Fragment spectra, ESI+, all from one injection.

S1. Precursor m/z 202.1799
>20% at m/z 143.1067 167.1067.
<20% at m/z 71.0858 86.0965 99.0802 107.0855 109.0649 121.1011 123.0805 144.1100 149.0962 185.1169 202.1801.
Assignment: Likely Hexanoylcholine, CCCCCC(=O)OCC[N+](C)(C)C (C11H24NO2, [M]+). Likely class: Organonitrogen compounds. (p = 0.72). Retention 156 s.
Peaks: 107.0855 = C8H11+ loss of C3H13NO2; 121.1011 = C9H13+ loss of C2H11NO2; 143.1067 = C8H15O2+ loss of C3H9N; 202.1801 = C11H24NO2+ precursor
Chance of each structure for C11H24NO2 [M]+: Hexanoylcholine, CCCCCC(=O)OCC[N+](C)(C)C, p=72%; not listed, p=28%

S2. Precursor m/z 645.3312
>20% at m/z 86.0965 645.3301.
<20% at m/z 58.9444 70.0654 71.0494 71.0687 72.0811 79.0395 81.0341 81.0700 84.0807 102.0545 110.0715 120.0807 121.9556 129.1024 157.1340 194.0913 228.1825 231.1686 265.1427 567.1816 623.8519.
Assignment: Low-mass fragments fit 157.1340 C8H17N2O+, 129.1024 C6H13N2O+, 120.0807 C8H10N+, 102.0545 C4H8NO2+, 86.0965 C5H12N+, 84.0807 C5H10N+, 81.0700 C6H9+, 81.0341 C5H5O+, 79.0395 C2H7O3+, 72.0811 C4H10N+, 71.0494 C4H7O+, 70.0654 C4H8N+. Commonly read as 86.0965 (leucine or isoleucine immonium), 84.0807 (lysine or pipecolate immonium), 70.0654 (proline immonium), though other structures fit. Retention 154 s.

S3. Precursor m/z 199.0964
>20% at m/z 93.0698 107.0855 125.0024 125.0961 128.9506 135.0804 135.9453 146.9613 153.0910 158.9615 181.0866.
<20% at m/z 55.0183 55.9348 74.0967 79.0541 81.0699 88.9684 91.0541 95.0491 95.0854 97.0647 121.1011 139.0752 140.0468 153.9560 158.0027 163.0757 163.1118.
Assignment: C10H15O4+; most likely C10H14O4 as [M+H]+. No structure assigned. (p = 0.89). Retention 151 s.
Peaks: 55.0183 = C3H3O+; 79.0541 = C6H7+; 81.0699 = C6H9+; 91.0541 = C7H7+; 93.0698 = C7H9+; 95.0491 = C6H7O+; 95.0854 = C7H11+; 97.0647 = C6H9O+; 107.0855 = C8H11+ loss of C2H4O4; 121.1011 = C9H13+ loss of CH2O4; 125.0961 = C8H13O+ loss of C2H2O3; 135.0804 = C9H11O+ loss of CH2O2 + H2O; 139.0752 = C8H11O2+ loss of C2H4O2; 140.0468 = C7H8O3+•; 153.0910 = C9H13O2+ loss of CH2O2; 163.0757 = C10H11O2+ loss of 2 H2O; 181.0866 = C10H13O3+ loss of H2O

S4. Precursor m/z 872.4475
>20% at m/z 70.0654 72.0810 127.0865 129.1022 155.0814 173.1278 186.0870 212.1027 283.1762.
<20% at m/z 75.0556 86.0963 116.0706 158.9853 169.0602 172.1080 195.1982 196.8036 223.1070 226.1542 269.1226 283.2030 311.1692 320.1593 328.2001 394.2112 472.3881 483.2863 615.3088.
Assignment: Low-mass fragments fit 169.0602 C7H9N2O3+, 116.0706 C5H10NO2+, 86.0963 C5H12N+, 75.0556 C2H7N2O+, 72.0810 C4H10N+, 70.0654 C4H8N+. Commonly read as 70.0654 (proline immonium), though other structures fit. Retention 142 s.

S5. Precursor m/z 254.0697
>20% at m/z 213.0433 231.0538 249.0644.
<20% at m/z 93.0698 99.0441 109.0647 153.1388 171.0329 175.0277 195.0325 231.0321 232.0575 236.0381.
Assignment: Reads as metal adduct ion. (p = 0.54). Retention 159 s.

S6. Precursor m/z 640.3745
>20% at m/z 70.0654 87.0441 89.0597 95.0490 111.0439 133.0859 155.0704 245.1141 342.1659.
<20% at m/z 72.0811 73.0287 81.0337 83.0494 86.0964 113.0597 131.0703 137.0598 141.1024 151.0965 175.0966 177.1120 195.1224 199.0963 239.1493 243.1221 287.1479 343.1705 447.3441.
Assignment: Low-mass fragments fit 155.0704 C8H11O3+, 141.1024 C7H13N2O+, 131.0703 C6H11O3+, 89.0597 C4H9O2+, 87.0441 C4H7O2+, 86.0964 C5H12N+, 83.0494 C5H7O+, 73.0287 C3H5O2+, 72.0811 C4H10N+, 70.0654 C4H8N+. Commonly read as 89.0597 (polyethylene glycol unit), 86.0964 (leucine or isoleucine immonium), 70.0654 (proline immonium), though other structures fit. Retention 154 s.

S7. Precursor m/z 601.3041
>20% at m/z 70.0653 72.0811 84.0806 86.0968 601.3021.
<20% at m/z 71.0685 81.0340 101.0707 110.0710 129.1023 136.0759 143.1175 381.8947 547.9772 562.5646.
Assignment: Low-mass fragments fit 136.0759 C8H10NO+, 110.0710 C5H8N3+, 101.0707 C4H9N2O+, 86.0968 C5H12N+, 84.0806 C5H10N+, 81.0340 C5H5O+, 72.0811 C4H10N+, 70.0653 C4H8N+. Commonly read as 136.0759 (tyrosine immonium), 110.0710 (histidine immonium), 86.0968 (leucine or isoleucine immonium), though other structures fit. Retention 148 s.

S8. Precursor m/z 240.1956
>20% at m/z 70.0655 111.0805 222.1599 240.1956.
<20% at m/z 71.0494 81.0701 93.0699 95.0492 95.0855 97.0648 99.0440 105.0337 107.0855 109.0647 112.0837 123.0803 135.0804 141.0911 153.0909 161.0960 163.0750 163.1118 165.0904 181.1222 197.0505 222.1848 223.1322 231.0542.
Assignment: Tentative composition C14H26NO2+. (p = 0.81). Retention 158 s.
Peaks: 70.0655 = C4H8N+; 71.0494 = C4H7O+; 81.0701 = C6H9+; 93.0699 = C7H9+; 95.0492 = C6H7O+; 95.0855 = C7H11+; 97.0648 = C6H9O+; 99.0440 = C5H7O2+; 105.0337 = C7H5O+; 107.0855 = C8H11+; 109.0647 = C7H9O+; 111.0805 = C7H11O+; 123.0803 = C8H11O+; 141.0911 = C8H13O2+ loss of C6H13N; 153.0909 = C9H13O2+ loss of C5H13N; 163.1118 = C11H15O+ loss of C3H11NO; 181.1222 = C11H17O2+ loss of C3H9N; 222.1848 = C14H24NO+ loss of H2O; 240.1956 = C14H26NO2+ precursor

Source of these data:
Source: Homo sapiens
Instrument: Q Exactive
Material: feces
Dose: 10 mg feces
Method: C18 RP-UHPLC Q Exactive positive
Title: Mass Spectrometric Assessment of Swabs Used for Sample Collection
